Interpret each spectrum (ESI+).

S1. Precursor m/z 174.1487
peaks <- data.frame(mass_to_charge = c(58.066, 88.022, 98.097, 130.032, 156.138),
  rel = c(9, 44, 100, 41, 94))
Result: Composition C9H20NO2+; not identified further. Elutes at 3.5 min.
Candidates for C9H21NO3 [M+H-H2O]+, with the chance of each: Triisopropanolamine, CC(O)CN(CC(C)O)CC(C)O: 30% | not listed: 70%
Fragment ions: 156.138 C9H18NO+ (H2O lost) | 98.097 C6H12N+ (C3H8O2 lost) | 58.066 C3H8N+

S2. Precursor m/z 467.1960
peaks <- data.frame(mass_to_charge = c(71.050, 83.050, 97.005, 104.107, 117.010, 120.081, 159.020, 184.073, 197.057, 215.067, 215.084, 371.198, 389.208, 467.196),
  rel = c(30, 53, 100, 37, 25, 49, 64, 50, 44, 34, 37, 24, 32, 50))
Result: By mass alone: 120.081 C8H10N+, 104.107 C5H14NO+, 83.050 C5H7O+, 71.050 C4H7O+. Possible markers: 120.081 (phenylalanine immonium), 104.107 (choline). No formula scored well. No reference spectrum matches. Elutes at 3.0 min.

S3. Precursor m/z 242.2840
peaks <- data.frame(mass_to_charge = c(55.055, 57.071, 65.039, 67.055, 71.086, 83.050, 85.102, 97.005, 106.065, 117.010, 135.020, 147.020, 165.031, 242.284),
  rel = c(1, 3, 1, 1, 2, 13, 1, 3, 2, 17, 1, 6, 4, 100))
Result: Best ion formula, uncertain: C16H36N+. This spectrum alone may not be enough to confirm it. Elutes at 3.0 min.

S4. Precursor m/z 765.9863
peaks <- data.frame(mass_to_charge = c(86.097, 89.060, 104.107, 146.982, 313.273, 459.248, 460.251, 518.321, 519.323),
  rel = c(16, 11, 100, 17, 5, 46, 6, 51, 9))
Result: By mass alone: 104.107 C5H14NO+, 89.060 C4H9O2+. Possible markers: 104.107 (choline). No formula scored well. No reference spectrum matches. Elutes at 3.9 min.

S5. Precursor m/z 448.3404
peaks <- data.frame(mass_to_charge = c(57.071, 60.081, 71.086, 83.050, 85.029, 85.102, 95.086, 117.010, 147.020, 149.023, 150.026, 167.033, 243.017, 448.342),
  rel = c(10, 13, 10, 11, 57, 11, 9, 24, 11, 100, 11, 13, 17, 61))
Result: Best ion formula, uncertain: C27H46NO4+. Elutes at 3.2 min.
Fragment ions: 448.342 C27H46NO4+ precursor | 149.023 C8H5O3+ | 95.086 C7H11+ | 85.102 C6H13+ | 85.029 C4H5O2+ | 83.050 C5H7O+ | 71.086 C5H11+ | 60.081 C3H10N+ | 57.071 C4H9+

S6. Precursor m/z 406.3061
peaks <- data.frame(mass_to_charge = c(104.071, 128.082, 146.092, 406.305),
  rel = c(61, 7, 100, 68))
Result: By mass alone: 128.082 C5H10N3O+, 104.071 C4H10NO2+. No formula scored well. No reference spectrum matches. Elutes at 3.7 min.

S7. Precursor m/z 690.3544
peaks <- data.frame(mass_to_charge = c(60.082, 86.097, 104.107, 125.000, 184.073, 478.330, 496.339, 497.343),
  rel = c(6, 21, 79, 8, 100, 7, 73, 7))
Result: By mass alone: 104.107 C5H14NO+, 86.097 C5H12N+. Possible markers: 104.107 (choline). No formula scored well. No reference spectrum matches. Elutes at 3.9 min.

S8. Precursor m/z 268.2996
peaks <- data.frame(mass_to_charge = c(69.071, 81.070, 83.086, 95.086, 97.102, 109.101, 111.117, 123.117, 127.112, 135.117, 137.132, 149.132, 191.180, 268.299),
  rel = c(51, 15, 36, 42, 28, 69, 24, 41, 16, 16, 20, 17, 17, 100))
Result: Ranked ion formulas (unconfirmed): C18H38N+, score 0.87. Under C18H38N+: main product ions: 137.132 C10H17+, 123.117 C9H15+, 111.117 C8H15+, 109.101 C8H13+, 97.102 C7H13+, 95.086 C7H11+, 83.086 C6H11+, 81.070 C6H9+, 69.071 C5H9+. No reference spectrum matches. Elutes at 2.8 min.

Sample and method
Source: Homo sapiens
Instrument: Q-Exactive MS
Study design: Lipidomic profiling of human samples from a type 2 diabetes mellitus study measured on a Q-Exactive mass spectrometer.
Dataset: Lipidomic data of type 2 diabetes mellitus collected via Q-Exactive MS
